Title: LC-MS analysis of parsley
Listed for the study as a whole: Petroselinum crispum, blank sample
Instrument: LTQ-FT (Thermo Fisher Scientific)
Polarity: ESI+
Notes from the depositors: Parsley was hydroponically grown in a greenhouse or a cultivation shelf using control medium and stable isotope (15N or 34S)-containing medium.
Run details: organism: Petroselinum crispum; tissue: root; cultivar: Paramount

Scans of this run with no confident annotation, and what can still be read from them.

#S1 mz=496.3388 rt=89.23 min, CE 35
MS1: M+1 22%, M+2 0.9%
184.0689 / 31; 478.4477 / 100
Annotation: Tentative composition C24H51NO7P+. Much of the strong signal is not assigned to this ion.

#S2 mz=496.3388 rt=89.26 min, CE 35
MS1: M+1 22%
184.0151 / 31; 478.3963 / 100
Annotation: Tentative composition C24H51NO7P+. A better scan would help confirm this. Much of the strong signal is not assigned to this ion.

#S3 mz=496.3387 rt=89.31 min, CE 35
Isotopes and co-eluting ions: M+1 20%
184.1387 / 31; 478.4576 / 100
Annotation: Tentative composition C24H51NO7P+. A better scan would help confirm this. Much of the strong signal is not assigned to this ion.
